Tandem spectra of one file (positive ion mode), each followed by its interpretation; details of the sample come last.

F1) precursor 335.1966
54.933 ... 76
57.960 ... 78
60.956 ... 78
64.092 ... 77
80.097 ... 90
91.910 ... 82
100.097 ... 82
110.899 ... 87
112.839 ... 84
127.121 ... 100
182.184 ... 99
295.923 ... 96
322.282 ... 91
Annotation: The ion is C18H27N2O4+. A better scan would help confirm this. Retention time: 5.1 min.

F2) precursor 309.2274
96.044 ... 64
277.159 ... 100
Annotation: The ion is C15H33O6+. A better scan would help confirm this. Retention time: 5.0 min.

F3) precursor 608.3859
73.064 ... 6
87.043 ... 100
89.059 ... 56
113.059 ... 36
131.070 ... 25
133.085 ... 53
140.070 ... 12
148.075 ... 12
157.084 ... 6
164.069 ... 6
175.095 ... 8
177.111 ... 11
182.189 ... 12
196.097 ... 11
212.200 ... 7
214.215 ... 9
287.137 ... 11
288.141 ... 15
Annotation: [M+NH4]+ of C26H54O14, probably HO-PEG13-OH, OCCOCCOCCOCCOCCOCCOCCOCCOCCOCCOCCOCCOCCO. Class: Organooxygen compounds. (p = 0.75). Retention time: 4.8 min.
Peaks:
- 214.215: C13H28NO+
- 212.200: C13H26NO+
- 196.097: C10H14NO3+
- 182.189: C12H24N+
- 177.111: C8H17O4+ (piece *CCOCCOCCOCCO)
- 175.095: C8H15O4+
- 157.084: C8H13O3+
- 133.085: C6H13O3+ (piece *CCOCCOCCO)
- 131.070: C6H11O3+
- 113.059: C6H9O2+
- 89.059: C4H9O2+ (piece *CCOCCO)
- 87.043: C4H7O2+
- 73.064: C4H9O+
Ranked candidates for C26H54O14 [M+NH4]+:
- HO-PEG13-OH, OCCOCCOCCOCCOCCOCCOCCOCCOCCOCCOCCOCCOCCO 0.75
- not listed 0.25

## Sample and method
Source given for the study: environmental samples
Acquired on: LTQ Orbitrap Elite
Preparation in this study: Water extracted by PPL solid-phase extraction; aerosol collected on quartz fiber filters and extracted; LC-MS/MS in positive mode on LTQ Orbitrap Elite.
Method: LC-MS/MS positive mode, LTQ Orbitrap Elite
Site: Tijuana River
Latitude and longitude as deposited: 32.55 N, 117.08 W
Material: seawater or river water
Extract: PPL solid-phase extraction
Setting: river water (Tijuana River)
Project: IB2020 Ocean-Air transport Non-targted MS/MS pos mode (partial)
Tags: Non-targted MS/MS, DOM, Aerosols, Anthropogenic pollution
